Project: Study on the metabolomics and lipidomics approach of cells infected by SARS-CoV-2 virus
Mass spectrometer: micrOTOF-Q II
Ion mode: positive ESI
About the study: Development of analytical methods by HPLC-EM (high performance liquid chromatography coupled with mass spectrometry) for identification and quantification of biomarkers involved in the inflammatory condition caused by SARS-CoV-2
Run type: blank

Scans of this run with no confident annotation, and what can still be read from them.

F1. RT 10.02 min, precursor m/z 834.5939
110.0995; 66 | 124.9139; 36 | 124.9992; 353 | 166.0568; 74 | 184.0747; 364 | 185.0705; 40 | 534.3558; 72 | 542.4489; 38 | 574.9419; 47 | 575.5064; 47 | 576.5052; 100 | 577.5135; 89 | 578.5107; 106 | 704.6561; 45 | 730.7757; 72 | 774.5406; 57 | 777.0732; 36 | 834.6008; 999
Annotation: Probably PC 40:6, C48H84NO8P, as [M+H]+. Confidence 0.75.
Assigned peaks: 834.6008 = C48H85NO8P+ precursor; 774.5406 = C45H77NO7P+ (C3H8O lost); 578.5107 = C36H68NO4+; 577.5135 = C37H69O4+; 576.5052 = C33H71NO4P+; 184.0747 = C12H10NO+

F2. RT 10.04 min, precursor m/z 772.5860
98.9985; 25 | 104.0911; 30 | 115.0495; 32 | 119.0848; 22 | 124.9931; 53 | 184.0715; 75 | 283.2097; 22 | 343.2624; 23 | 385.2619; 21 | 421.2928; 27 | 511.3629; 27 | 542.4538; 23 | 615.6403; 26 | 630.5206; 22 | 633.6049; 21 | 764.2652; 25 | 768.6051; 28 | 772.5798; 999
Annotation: Small ions: 119.0848 C9H11+, 115.0495 C4H7N2O2+.

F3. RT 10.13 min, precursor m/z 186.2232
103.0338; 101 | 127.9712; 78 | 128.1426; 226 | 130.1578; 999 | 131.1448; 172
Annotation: No annotation.

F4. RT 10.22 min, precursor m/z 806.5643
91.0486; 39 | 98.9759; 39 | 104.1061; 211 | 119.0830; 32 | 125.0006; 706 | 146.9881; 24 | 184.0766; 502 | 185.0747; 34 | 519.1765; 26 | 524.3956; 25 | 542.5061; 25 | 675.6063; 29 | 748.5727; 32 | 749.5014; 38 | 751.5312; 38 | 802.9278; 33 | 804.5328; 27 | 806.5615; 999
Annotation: Ion formula C46H81NO8P+; adduct and structure open.

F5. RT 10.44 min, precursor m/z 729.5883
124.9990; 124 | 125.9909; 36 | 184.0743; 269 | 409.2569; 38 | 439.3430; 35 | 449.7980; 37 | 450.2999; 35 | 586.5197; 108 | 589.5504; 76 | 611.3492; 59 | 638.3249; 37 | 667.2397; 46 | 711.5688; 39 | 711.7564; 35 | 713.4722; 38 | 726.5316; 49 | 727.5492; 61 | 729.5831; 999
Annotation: Tentative composition C41H82N2O6P+. This scan alone may not settle the call.

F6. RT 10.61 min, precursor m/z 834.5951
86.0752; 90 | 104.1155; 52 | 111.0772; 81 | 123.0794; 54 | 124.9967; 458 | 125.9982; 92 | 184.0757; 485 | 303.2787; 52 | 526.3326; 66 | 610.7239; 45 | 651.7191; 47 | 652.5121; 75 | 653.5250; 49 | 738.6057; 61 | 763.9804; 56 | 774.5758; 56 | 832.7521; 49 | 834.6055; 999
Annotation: Ion C48H85NO8P+, likely [M+H]+ of C48H84NO8P; structure open.

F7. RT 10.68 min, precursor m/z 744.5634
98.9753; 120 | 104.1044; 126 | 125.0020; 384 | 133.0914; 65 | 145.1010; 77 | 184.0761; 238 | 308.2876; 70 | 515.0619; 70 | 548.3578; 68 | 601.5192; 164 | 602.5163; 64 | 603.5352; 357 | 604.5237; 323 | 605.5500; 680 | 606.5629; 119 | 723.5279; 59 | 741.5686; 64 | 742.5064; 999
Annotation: Small ions: 145.1010 C11H13+.

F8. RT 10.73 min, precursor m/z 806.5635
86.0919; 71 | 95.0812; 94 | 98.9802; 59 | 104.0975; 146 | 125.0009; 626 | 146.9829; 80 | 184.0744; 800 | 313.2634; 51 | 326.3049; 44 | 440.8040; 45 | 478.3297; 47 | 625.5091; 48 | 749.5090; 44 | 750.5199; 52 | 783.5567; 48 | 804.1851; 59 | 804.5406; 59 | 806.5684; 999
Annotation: Ion C46H81NO8P+, likely [M+H]+ of C46H80NO8P; structure open. Confidence 0.92.
Assigned peaks: 806.5684 = C46H81NO8P+ precursor; 749.5090 = C43H74O8P+ (C3H7N lost); 326.3049 = C20H40NO2+; 184.0744 = C12H10NO+; 146.9829 = C4H4O4P+

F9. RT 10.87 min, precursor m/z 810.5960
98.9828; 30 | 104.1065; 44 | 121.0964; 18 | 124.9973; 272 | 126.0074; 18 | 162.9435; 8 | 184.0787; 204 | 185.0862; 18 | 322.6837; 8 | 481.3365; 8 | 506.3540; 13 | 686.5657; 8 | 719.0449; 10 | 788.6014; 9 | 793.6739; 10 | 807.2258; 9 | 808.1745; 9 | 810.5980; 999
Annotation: Ion formula C46H85NO8P+; adduct and structure open. This scan alone may not settle the call.

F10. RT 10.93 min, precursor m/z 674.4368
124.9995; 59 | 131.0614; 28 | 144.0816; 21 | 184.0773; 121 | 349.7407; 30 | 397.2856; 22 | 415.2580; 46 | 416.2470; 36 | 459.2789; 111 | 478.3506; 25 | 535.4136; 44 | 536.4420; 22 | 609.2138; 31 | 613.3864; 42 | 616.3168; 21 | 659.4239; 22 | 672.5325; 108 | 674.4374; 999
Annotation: Tentative composition C35H65NO9P+. This scan alone may not settle the call.

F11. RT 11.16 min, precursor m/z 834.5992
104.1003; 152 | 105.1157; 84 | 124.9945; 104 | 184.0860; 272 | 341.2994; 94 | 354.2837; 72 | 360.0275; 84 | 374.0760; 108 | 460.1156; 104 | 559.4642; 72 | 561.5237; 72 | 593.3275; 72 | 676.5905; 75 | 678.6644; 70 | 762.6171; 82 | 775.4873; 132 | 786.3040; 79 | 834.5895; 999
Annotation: Tentative composition C48H85NO8P+. This scan alone may not settle the call.

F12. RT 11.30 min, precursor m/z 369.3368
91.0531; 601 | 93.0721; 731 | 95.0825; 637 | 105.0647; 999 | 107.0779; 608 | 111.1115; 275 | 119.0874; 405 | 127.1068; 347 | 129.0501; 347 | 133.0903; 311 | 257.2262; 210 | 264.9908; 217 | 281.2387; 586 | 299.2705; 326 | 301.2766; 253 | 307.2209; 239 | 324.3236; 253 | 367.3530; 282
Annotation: Neutral losses: C5H8 to 301.2766. Small ions: 105.0647 C3H9N2O2+, 91.0531 C7H7+. Often a marker: 91.0531 (benzyl or tropylium); isomers are possible.

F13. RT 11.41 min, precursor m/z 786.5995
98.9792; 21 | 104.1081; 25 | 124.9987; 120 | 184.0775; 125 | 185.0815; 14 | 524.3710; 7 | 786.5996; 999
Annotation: Ion formula C44H85NO8P+; adduct and structure open.

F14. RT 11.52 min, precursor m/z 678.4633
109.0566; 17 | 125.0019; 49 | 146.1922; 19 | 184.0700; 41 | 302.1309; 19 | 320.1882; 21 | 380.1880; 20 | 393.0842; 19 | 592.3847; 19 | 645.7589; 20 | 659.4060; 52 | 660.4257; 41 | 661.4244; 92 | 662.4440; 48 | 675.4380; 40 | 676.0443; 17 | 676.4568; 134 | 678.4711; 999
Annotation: Tentative composition C35H69NO9P+. This scan alone may not settle the call.

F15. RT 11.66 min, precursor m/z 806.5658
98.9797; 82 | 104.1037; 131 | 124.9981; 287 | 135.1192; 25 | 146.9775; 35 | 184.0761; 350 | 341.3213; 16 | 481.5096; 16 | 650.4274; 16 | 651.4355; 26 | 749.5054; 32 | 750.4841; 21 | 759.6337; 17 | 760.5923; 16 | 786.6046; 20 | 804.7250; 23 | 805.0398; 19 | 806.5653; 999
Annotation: Tentative composition C46H81NO8P+. This scan alone may not settle the call.

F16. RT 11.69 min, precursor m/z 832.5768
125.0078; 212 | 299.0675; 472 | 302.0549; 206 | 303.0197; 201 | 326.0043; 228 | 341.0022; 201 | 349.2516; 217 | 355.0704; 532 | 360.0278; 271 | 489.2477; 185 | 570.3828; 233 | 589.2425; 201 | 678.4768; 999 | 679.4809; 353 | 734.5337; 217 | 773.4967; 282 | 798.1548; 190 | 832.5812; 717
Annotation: Ion formula C46H84NNaO8P+; adduct and structure open. Another ion of the same compound would help confirm this.

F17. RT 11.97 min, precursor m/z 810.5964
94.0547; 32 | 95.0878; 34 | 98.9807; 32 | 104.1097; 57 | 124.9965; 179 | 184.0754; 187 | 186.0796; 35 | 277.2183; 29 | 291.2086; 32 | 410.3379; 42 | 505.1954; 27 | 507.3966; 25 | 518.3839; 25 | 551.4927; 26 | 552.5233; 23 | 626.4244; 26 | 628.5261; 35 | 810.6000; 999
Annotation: Ion C46H85NO8P+, likely [M+H]+ of C46H84NO8P; structure open.

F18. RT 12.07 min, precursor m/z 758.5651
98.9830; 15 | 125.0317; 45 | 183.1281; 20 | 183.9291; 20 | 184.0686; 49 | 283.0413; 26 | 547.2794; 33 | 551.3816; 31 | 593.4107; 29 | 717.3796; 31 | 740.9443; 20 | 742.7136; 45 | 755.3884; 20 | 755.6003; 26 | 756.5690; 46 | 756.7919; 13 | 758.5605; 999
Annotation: Ion formula C42H81NO8P+; adduct and structure open.

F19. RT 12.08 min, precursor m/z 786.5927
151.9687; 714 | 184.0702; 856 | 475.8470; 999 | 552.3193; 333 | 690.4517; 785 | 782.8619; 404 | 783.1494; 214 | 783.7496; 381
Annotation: Tentative composition C44H85NO8P+.

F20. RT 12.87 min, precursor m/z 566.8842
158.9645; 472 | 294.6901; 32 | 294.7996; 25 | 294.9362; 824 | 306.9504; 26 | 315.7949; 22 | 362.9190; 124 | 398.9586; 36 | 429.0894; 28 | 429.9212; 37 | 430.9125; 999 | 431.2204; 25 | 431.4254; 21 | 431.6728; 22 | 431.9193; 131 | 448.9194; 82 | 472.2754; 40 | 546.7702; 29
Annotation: Likely inorganic or metal-containing ion. Confidence 0.80.

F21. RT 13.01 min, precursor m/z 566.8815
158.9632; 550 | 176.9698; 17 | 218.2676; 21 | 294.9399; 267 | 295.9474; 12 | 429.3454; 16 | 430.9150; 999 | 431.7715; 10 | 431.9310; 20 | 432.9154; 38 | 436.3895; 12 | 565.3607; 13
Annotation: Likely inorganic or metal-containing ion. Confidence 0.80.

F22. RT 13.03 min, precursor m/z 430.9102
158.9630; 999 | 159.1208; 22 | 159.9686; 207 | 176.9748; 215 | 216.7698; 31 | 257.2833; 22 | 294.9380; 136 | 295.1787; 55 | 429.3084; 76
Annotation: Likely inorganic or metal-containing ion. Confidence 0.80.

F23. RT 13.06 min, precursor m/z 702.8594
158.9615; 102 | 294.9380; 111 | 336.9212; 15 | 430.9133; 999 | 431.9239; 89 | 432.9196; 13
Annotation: Reads as salt cluster ion (C10H10O20Na11+). Confidence 0.60.

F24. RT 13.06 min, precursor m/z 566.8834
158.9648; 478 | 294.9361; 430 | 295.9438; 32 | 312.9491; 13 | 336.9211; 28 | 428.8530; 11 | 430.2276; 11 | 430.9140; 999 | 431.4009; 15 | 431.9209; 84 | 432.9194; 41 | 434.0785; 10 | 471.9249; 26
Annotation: Likely inorganic or metal-containing ion. Confidence 0.80.

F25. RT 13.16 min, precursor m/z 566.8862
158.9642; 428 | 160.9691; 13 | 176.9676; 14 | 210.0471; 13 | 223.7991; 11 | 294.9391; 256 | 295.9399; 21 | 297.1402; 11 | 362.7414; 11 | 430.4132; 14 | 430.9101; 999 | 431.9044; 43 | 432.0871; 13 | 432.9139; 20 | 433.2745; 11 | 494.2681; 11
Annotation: Likely inorganic or metal-containing ion. Confidence 0.80.
